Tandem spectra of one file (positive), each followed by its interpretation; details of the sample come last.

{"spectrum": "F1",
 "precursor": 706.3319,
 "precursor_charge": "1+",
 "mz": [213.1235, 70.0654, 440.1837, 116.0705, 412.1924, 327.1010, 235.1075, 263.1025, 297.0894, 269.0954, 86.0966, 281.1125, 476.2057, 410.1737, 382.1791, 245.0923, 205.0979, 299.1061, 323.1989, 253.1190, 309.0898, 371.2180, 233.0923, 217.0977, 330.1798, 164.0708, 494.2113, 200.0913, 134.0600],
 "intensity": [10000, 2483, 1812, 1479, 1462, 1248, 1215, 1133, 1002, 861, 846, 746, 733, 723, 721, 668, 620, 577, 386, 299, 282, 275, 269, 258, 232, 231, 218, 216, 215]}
Small ions: 116.0705 C5H10NO2+, 86.0966 C5H12N+, 70.0654 C4H8N+. Often a marker: 70.0654 (proline immonium); isomers are possible. No confident formula. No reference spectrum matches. Elutes at 97 s.

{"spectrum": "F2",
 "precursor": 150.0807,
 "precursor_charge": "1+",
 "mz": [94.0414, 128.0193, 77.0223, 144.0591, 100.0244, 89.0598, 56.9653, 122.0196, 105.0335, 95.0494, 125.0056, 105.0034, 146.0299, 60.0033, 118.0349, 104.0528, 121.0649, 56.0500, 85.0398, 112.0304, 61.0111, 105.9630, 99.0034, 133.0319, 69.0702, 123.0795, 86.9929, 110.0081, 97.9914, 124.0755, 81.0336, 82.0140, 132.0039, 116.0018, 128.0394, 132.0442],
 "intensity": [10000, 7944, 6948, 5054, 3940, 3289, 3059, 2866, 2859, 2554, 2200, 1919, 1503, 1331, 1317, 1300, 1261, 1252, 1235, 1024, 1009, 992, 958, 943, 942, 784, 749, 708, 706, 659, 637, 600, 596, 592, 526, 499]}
Small ions: 121.0649 C8H9O+, 95.0494 C6H7O+, 85.0398 C3H5N2O+, 81.0336 C5H5O+, 69.0702 C5H9+, 56.0500 C3H6N+. No confident formula. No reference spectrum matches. Elutes at 99 s.

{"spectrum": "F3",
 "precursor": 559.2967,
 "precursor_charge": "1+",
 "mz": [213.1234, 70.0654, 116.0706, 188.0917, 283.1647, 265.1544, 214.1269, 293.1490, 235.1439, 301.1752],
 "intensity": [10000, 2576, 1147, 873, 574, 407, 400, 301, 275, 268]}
Small ions: 116.0706 C5H10NO2+, 70.0654 C4H8N+. Often a marker: 70.0654 (proline immonium); isomers are possible. Tentative formulas, best first: C25H43N4O10+, score 0.18. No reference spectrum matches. Elutes at 94 s.

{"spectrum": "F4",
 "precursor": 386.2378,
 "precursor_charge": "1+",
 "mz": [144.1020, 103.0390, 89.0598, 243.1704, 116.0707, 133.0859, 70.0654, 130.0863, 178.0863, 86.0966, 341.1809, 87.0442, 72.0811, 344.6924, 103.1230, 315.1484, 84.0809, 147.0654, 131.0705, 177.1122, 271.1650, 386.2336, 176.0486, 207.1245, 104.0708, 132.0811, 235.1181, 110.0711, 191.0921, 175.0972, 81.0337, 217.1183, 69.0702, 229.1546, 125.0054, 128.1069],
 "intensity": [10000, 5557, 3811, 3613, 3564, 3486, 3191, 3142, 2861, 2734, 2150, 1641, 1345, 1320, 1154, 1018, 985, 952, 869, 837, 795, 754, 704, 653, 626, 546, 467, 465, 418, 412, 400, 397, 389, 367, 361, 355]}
Ion formula C16H36NO9+; adduct and structure open. A better scan would help confirm this. Elutes at 96 s.
Assigned peaks: 87.0442: C4H7O2+ | 89.0598: C4H9O2+ | 103.0390: C4H7O3+ | 131.0705: C6H11O3+ | 133.0859: C6H13O3+ | 147.0654: C6H11O4+ | 175.0972: C8H15O4+ | 177.1122: C8H17O4+ | 178.0863: C10H12NO2+ | 191.0921: C8H15O5+ (loss of C8H21NO4) | 341.1809: C14H29O9+ (loss of C2H7N)

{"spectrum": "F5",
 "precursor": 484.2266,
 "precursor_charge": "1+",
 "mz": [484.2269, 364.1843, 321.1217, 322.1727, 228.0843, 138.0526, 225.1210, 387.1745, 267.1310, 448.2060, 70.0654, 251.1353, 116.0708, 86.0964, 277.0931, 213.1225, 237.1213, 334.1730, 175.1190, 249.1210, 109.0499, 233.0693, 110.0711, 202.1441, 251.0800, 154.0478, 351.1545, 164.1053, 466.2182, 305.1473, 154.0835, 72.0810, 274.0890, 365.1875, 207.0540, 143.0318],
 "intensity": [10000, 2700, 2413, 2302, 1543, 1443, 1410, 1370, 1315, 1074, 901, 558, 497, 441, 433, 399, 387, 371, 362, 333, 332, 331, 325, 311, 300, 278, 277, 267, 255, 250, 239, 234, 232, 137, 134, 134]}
C20H35N3NaO9+; most likely C20H35N3O9 as [M+Na]+. No structure assigned. Elutes at 89 s.
Ranked candidates for C20H35N3O9 [M+Na]+: CC(C)CC(NC(=O)C(C)NCC(=O)C(O)C(O)C(O)CO)C(=O)N1CCCC1C(=O)O (in silico) (0.11) | something else (0.89)
Assigned peaks: 70.0654: C4H8N+ | 72.0810: C4H10N+ | 86.0964: C5H12N+ | 109.0499: C3H9O4+ | 110.0711: C5H8N3+ | 116.0708: C5H10NO2+ | 138.0526: C5H9NNaO2+ | 143.0318: C4H8NaO4+ | 154.0478: C5H9NNaO3+ | 154.0835: C6H13NNaO2+ | 164.1053: C8H15NNaO+ | 202.1441: C10H20NO3+ | 213.1225: C10H17N2O3+ | 225.1210: C9H18N2NaO3+ | 228.0843: C8H15NNaO5+ | 237.1213: C10H18N2NaO3+ | 249.1210: C11H18N2NaO3+ | 267.1310: C11H20N2NaO4+ | 277.0931: C11H17O8+ | 305.1473: C14H22N2NaO4+ (loss of C6H13NO5) | 322.1727: C14H25N3NaO4+ (loss of C6H10O5) | 334.1730: C15H25N3NaO4+ (loss of C5H10O5) | 351.1545: C17H23N2O6+ (loss of C3H12NNaO3) | 364.1843: C16H27N3NaO5+ (loss of C4H8O4) | 466.2182: C20H33N3NaO8+ (loss of H2O) | 484.2269: C20H35N3NaO9+ (precursor)

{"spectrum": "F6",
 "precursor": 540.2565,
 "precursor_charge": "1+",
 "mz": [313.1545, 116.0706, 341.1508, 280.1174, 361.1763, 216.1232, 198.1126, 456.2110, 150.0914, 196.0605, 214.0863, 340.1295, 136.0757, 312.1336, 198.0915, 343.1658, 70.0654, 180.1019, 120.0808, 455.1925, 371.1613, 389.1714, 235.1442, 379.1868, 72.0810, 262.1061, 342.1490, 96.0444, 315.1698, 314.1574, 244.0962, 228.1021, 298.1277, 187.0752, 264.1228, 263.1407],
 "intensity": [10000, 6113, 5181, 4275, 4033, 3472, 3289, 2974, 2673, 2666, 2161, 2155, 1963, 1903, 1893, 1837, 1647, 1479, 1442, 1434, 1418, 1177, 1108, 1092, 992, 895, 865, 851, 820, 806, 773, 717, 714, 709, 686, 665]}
C25H38N3O10+; most likely C25H37N3O10 as [M+H]+. No structure assigned. Elutes at 90 s.
Ranked candidates for C25H37N3O10 [M+H]+: CC(C)C(NCC(=O)C(O)C(O)C(O)CO)C(=O)NC(Cc1ccc(O)cc1)C(=O)N1CCCC1C(=O)O (in silico) (0.11) | CC(C)C(NC(=O)C(Cc1ccc(O)cc1)NCC(=O)C(O)C(O)C(O)CO)C(=O)N1CCCC1C(=O)O (in silico) (0.06) | something else (0.83)
Assigned peaks: 70.0654: C4H8N+ | 72.0810: C4H10N+ | 96.0444: C5H6NO+ | 116.0706: C5H10NO2+ | 120.0808: C8H10N+ | 136.0757: C8H10NO+ | 150.0914: C9H12NO+ | 180.1019: C10H14NO2+ | 187.0752: C12H11O2+ | 196.0605: C9H10NO4+ | 198.0915: C13H12NO+ | 198.1126: C10H16NO3+ | 214.0863: C13H12NO2+ | 216.1232: C10H18NO4+ | 228.1021: C14H14NO2+ | 235.1442: C13H19N2O2+ | 244.0962: C14H14NO3+ | 264.1228: C14H18NO4+ | 280.1174: C14H18NO5+ | 298.1277: C14H20NO6+ | 313.1545: C18H21N2O3+ | 315.1698: C18H23N2O3+ | 343.1658: C19H23N2O4+ (loss of C6H15NO6) | 361.1763: C19H25N2O5+ (loss of C6H13NO5) | 379.1868: C19H27N2O6+ (loss of C6H11NO4) | 389.1714: C20H25N2O6+ (loss of C5H13NO4) | 455.1925: C22H31O10+ (loss of C3H7N3)

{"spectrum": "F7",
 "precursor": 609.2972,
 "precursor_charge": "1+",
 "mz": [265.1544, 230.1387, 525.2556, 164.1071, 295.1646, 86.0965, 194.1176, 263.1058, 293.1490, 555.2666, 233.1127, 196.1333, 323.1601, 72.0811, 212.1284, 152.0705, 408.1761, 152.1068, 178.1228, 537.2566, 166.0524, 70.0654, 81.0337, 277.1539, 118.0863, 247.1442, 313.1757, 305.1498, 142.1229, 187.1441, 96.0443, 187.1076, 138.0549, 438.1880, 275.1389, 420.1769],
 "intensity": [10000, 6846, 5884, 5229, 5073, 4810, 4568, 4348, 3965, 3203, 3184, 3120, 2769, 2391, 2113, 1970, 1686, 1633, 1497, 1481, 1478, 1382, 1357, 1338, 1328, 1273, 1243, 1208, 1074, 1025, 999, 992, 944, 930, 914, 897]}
Neutral losses: 3 H2O to 555.2666. Small ions: 164.1071 C10H14NO+, 152.1068 C9H14NO+, 152.0705 C8H10NO2+, 142.1229 C8H16NO+, 138.0549 C7H8NO2+, 118.0863 C5H12NO2+, 96.0443 C5H6NO+, 86.0965 C5H12N+, 81.0337 C5H5O+, 72.0811 C4H10N+, 70.0654 C4H8N+. Often a marker: 86.0965 (leucine or isoleucine immonium); isomers are possible. Tentative formulas, best first: C25H45N4O13+, score 0.09. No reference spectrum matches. Elutes at 91 s.

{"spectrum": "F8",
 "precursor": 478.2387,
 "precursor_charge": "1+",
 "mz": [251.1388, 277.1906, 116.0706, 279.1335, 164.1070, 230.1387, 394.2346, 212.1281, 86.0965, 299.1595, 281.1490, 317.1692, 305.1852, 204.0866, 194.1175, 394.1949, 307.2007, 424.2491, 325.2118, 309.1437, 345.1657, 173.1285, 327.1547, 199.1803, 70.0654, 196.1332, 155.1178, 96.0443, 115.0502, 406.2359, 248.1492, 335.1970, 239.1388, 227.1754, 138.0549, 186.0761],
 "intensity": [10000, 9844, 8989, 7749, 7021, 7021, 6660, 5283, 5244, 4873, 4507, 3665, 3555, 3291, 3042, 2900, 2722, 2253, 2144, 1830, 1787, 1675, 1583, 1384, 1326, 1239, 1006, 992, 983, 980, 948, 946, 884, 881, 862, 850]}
C20H36N3O10+; most likely C20H35N3O10 as [M+H]+. No structure assigned. Elutes at 91 s.
Ranked candidates for C20H35N3O10 [M+H]+: CC(C)CC(NC(=O)C(CO)NCC(=O)C(O)C(O)C(O)CO)C(=O)N1CCCC1C(=O)O (in silico) (0.07) | CCC(C)C(NC(=O)C(CO)NCC(=O)C(O)C(O)C(O)CO)C(=O)N1CCCC1C(=O)O (in silico) (0.03) | something else (0.90)
Assigned peaks: 70.0654: C4H8N+ | 86.0965: C5H12N+ | 96.0443: C5H6NO+ | 115.0502: C4H7N2O2+ | 116.0706: C5H10NO2+ | 138.0549: C7H8NO2+ | 155.1178: C8H15N2O+ | 164.1070: C10H14NO+ | 173.1285: C8H17N2O2+ | 186.0761: C8H12NO4+ | 194.1175: C11H16NO2+ | 196.1332: C11H18NO2+ | 199.1803: C11H23N2O+ | 204.0866: C8H14NO5+ | 212.1281: C11H18NO3+ | 227.1754: C12H23N2O2+ | 230.1387: C11H20NO4+ | 239.1388: C12H19N2O3+ | 248.1492: C11H22NO5+ | 251.1388: C13H19N2O3+ | 277.1906: C16H25N2O2+ | 281.1490: C14H21N2O4+ (loss of C6H15NO6) | 299.1595: C14H23N2O5+ (loss of C6H13NO5) | 305.1852: C17H25N2O3+ (loss of C3H11NO7) | 307.2007: C17H27N2O3+ (loss of C3H9NO7) | 325.2118: C17H29N2O4+ (loss of C3H7NO6) | 327.1547: C15H23N2O6+ (loss of C5H13NO4) | 335.1970: C18H27N2O4+ (loss of C2H9NO6) | 345.1657: C15H25N2O7+ (loss of C5H11NO3)

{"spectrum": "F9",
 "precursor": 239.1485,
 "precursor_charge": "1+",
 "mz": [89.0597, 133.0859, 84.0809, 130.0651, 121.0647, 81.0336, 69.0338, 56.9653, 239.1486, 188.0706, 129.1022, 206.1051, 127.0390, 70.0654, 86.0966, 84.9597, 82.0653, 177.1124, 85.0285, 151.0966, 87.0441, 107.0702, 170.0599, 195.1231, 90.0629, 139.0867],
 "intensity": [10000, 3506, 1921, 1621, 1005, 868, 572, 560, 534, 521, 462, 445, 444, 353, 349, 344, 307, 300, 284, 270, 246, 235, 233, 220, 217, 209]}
Small ions: 133.0859 C6H13O3+, 89.0597 C4H9O2+, 84.0809 C5H10N+, 81.0336 C5H5O+, 69.0338 C4H5O+. Often a marker: 133.0859 (polyethylene glycol unit), 89.0597 (polyethylene glycol unit), 84.0809 (lysine or pipecolate immonium); isomers are possible. No confident formula. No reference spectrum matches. Elutes at 95 s.

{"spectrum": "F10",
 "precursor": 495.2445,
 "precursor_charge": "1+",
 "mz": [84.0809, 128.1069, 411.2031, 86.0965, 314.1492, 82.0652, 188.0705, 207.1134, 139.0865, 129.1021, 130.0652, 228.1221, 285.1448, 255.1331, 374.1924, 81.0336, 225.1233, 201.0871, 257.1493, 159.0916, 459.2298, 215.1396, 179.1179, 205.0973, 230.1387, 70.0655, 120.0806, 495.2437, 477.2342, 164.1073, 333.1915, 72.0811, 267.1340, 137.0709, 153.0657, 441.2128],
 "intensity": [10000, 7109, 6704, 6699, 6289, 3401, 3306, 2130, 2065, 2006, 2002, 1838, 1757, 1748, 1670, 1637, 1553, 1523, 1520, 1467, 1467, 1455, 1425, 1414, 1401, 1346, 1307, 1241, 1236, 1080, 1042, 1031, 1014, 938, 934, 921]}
C23H35N4O8+; most likely C23H34N4O8 as [M+H]+. No structure assigned. Likely class: Carboxylic acids and derivatives. Elutes at 97 s.
Assigned peaks: 70.0655: C4H8N+ | 72.0811: C4H10N+ | 81.0336: C5H5O+ | 82.0652: C5H8N+ | 84.0809: C5H10N+ | 86.0965: C5H12N+ | 120.0806: C8H10N+ | 128.1069: C7H14NO+ | 129.1021: C6H13N2O+ | 130.0652: C9H8N+ | 137.0709: C7H9N2O+ | 139.0865: C7H11N2O+ | 153.0657: C7H9N2O2+ | 159.0916: C10H11N2+ | 164.1073: C10H14NO+ | 179.1179: C10H15N2O+ | 188.0705: C11H10NO2+ | 201.0871: C8H13N2O4+ | 205.0973: C11H13N2O2+ | 207.1134: C11H15N2O2+ | 215.1396: C10H19N2O3+ | 225.1233: C11H17N2O3+ | 230.1387: C11H20NO4+ | 255.1331: C12H19N2O4+ | 257.1493: C12H21N2O4+ | 267.1340: C13H19N2O4+ | 285.1448: C13H21N2O5+ | 314.1492: C17H20N3O3+ (loss of C6H15NO5) | 374.1924: C16H28N3O7+ (loss of C7H7NO) | 441.2128: C23H29N4O5+ (loss of 3 H2O) | 477.2342: C23H33N4O7+ (loss of H2O) | 495.2437: C23H35N4O8+ (precursor)

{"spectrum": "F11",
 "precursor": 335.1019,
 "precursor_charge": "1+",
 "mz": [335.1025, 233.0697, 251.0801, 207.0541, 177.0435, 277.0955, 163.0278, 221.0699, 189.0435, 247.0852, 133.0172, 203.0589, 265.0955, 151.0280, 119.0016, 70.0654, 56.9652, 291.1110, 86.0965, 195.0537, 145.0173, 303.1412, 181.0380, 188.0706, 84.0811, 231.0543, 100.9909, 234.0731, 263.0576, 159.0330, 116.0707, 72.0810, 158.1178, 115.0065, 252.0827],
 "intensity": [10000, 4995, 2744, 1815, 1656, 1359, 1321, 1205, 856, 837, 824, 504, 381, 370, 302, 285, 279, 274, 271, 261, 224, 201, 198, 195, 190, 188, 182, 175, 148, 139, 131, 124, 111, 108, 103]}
Reads as metal adduct ion. Elutes at 94 s.

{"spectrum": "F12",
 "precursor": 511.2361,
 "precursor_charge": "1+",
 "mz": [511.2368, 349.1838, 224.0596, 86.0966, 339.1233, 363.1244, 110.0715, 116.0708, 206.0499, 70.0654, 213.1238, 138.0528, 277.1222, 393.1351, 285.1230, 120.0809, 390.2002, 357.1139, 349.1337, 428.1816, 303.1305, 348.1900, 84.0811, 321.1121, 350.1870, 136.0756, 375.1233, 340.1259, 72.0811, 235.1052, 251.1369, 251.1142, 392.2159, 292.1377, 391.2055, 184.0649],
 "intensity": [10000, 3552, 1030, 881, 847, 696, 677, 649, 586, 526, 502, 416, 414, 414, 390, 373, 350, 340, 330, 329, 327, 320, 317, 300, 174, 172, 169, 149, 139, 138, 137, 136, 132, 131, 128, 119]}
Neutral losses: C6H10O5 to 349.1838. Small ions: 120.0809 C8H10N+, 116.0708 C5H10NO2+, 86.0966 C5H12N+, 84.0811 C5H10N+, 70.0654 C4H8N+. Often a marker: 86.0966 (leucine or isoleucine immonium); isomers are possible. No confident formula. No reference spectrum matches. Elutes at 99 s.

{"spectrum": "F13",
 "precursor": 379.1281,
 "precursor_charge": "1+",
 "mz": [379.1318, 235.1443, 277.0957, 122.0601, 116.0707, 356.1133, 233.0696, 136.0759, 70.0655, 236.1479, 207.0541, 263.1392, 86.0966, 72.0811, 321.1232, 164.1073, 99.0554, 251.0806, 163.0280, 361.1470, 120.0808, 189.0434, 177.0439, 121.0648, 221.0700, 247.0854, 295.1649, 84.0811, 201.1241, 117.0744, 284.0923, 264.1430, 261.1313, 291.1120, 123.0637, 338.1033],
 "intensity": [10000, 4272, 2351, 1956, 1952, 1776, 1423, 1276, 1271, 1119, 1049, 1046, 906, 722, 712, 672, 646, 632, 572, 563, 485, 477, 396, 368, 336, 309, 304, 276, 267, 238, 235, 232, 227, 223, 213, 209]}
Neutral losses: C6H10O4 to 233.0696. Small ions: 164.1073 C10H14NO+, 136.0759 C8H10NO+, 122.0601 C7H8NO+, 121.0648 C8H9O+, 120.0808 C8H10N+, 116.0707 C5H10NO2+, 99.0554 C4H7N2O+, 86.0966 C5H12N+, 84.0811 C5H10N+, 72.0811 C4H10N+, 70.0655 C4H8N+. Often a marker: 136.0759 (tyrosine immonium), 86.0966 (leucine or isoleucine immonium), 70.0655 (proline immonium); isomers are possible. No confident formula. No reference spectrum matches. Elutes at 100 s.

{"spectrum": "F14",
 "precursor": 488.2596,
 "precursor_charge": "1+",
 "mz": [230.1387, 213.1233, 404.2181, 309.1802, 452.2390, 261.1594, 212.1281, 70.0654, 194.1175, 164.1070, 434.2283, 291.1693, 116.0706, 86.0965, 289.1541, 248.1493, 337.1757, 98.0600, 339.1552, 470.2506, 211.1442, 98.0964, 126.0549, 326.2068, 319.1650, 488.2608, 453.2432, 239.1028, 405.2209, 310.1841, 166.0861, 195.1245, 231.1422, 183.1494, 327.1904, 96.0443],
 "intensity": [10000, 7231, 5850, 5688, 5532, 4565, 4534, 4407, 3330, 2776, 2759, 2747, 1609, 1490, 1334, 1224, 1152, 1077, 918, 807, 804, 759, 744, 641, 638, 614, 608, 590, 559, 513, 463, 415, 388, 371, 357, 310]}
C22H38N3O9+; most likely C22H37N3O9 as [M+H]+. No structure assigned. Elutes at 90 s.
Ranked candidates for C22H37N3O9 [M+H]+: CC(C)CC(NCC(=O)C(O)C(O)C(O)CO)C(=O)N1CCCC1C(=O)N1CCCC1C(=O)O (in silico) (0.09) | CCC(C)C(NCC(=O)C(O)C(O)C(O)CO)C(=O)N1CCCC1C(=O)N1CCCC1C(=O)O (in silico) (0.05) | something else (0.86)
Assigned peaks: 70.0654: C4H8N+ | 86.0965: C5H12N+ | 98.0600: C5H8NO+ | 98.0964: C6H12N+ | 116.0706: C5H10NO2+ | 126.0549: C6H8NO2+ | 164.1070: C10H14NO+ | 166.0861: C9H12NO2+ | 194.1175: C11H16NO2+ | 211.1442: C11H19N2O2+ | 212.1281: C11H18NO3+ | 213.1233: C10H17N2O3+ | 230.1387: C11H20NO4+ | 239.1028: C11H15N2O4+ | 248.1493: C11H22NO5+ | 261.1594: C15H21N2O2+ | 291.1693: C16H23N2O3+ (loss of C6H15NO6) | 309.1802: C16H25N2O4+ (loss of C6H13NO5) | 326.2068: C16H28N3O4+ (loss of C6H10O5) | 337.1757: C17H25N2O5+ (loss of C5H13NO4) | 339.1552: C16H23N2O6+ (loss of C6H15NO3) | 404.2181: C21H30N3O5+ (loss of CH8O4) | 434.2283: C22H32N3O6+ (loss of 3 H2O) | 452.2390: C22H34N3O7+ (loss of 2 H2O) | 470.2506: C22H36N3O8+ (loss of H2O) | 488.2608: C22H38N3O9+ (precursor)

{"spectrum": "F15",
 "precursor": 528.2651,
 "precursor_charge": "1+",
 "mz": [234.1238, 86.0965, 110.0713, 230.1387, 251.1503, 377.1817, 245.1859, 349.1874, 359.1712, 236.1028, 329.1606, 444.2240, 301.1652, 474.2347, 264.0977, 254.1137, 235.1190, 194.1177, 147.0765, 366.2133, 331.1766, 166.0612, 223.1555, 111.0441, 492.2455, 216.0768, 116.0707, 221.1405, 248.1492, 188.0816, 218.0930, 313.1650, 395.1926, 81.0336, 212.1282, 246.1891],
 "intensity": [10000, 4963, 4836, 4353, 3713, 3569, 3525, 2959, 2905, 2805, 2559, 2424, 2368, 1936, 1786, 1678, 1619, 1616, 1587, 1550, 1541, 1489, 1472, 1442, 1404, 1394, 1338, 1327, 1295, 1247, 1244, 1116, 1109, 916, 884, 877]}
C23H38N5O9+; most likely C23H37N5O9 as [M+H]+. No structure assigned. Elutes at 91 s.
Ranked candidates for C23H37N5O9 [M+H]+: CC(C)CC(NCC(=O)C(O)C(O)C(O)CO)C(=O)NC(Cc1cnc[nH]1)C(=O)N1CCCC1C(=O)O (in silico) (0.17) | CCC(C)C(NCC(=O)C(O)C(O)C(O)CO)C(=O)NC(Cc1cnc[nH]1)C(=O)N1CCCC1C(=O)O (in silico) (0.03) | something else (0.80)
Assigned peaks: 81.0336: C5H5O+ | 86.0965: C5H12N+ | 110.0713: C5H8N3+ | 111.0441: C6H7O2+ | 116.0707: C5H10NO2+ | 147.0765: C5H11N2O3+ | 166.0612: C7H8N3O2+ | 188.0816: C10H10N3O+ | 194.1177: C11H16NO2+ | 212.1282: C11H18NO3+ | 216.0768: C11H10N3O2+ | 218.0930: C11H12N3O2+ | 221.1405: C11H17N4O+ | 223.1555: C11H19N4O+ | 230.1387: C11H20NO4+ | 234.1238: C12H16N3O2+ | 235.1190: C11H15N4O2+ | 236.1028: C11H14N3O3+ | 245.1859: C12H25N2O3+ | 248.1492: C11H22NO5+ | 251.1503: C12H19N4O2+ | 254.1137: C11H16N3O4+ | 264.0977: C12H14N3O4+ | 313.1650: C16H25O6+ | 329.1606: C16H25O7+ (loss of C7H13N5O2) | 359.1712: C17H27O8+ (loss of C6H11N5O) | 366.2133: C17H28N5O4+ (loss of C6H10O5) | 395.1926: C18H27N4O6+ (loss of C5H11NO3) | 474.2347: C23H32N5O6+ (loss of 3 H2O) | 492.2455: C23H34N5O7+ (loss of 2 H2O)

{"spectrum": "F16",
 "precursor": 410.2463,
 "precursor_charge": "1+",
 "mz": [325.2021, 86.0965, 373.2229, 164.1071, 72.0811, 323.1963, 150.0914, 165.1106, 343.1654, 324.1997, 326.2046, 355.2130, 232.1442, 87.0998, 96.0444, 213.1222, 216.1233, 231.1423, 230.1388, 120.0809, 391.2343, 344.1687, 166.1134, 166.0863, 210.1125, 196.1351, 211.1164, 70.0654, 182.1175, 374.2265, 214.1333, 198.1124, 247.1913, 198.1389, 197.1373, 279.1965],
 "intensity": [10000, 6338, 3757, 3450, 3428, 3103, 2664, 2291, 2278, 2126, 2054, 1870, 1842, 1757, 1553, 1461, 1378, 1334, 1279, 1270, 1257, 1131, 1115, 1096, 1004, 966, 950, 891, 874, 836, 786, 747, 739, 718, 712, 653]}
Small ions: 164.1071 C10H14NO+, 150.0914 C9H12NO+, 120.0809 C8H10N+, 96.0444 C5H6NO+, 86.0965 C5H12N+, 72.0811 C4H10N+, 70.0654 C4H8N+. Often a marker: 86.0965 (leucine or isoleucine immonium); isomers are possible. No confident formula. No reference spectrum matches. Elutes at 92 s.

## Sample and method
Organism or sample type: Homo sapiens
Mass spectrometer: Q Exactive
Study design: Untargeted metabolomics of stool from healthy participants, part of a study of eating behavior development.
Material: stool
Clinical group: healthy
Extract: ethanol-water (9:1)
Method: C18 RP-UHPLC, Q Exactive, positive mode
Dataset: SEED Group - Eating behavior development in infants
Tags: Metabolomics
Repository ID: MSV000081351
